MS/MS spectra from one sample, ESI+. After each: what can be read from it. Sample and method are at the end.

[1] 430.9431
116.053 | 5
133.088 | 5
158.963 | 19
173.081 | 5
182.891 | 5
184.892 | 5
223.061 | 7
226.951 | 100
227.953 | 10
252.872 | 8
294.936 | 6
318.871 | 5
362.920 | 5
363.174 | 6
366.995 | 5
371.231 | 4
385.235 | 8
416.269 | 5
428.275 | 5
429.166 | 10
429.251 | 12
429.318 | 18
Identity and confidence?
Reads as inorganic or metal-containing ion. This scan alone may not settle the call. Elutes at 10.3 min.

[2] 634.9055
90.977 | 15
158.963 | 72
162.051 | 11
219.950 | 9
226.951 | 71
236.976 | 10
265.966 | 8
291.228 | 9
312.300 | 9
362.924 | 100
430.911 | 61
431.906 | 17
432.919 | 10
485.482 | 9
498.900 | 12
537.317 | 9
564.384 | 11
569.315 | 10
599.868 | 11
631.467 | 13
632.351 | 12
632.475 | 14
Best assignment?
Reads as inorganic or metal-containing ion. This scan alone may not settle the call. Elutes at 11.4 min.

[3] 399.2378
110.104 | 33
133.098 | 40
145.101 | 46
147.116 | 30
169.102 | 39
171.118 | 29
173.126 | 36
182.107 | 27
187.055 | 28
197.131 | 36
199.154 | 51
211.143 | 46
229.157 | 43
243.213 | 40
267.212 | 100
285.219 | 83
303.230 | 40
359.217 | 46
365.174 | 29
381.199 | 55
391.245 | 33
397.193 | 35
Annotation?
Best ion formula, uncertain: C21H35O7+. Elutes at 4.2 min.

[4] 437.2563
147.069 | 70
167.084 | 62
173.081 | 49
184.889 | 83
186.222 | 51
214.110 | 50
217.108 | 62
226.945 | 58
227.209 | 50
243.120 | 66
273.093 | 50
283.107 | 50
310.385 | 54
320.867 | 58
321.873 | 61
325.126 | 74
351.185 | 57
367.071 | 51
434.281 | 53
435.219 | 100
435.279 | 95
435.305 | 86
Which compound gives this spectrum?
Best ion formula, uncertain: C28H34N2NaO+. Elutes at 11.5 min.

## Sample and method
Species: Cyanobacteria
Acquired on: maXis
Preparation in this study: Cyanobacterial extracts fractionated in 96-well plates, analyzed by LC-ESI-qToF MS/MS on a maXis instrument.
Method: LC-ESI-qToF MS/MS, maXis
Title: Cyanobacteria
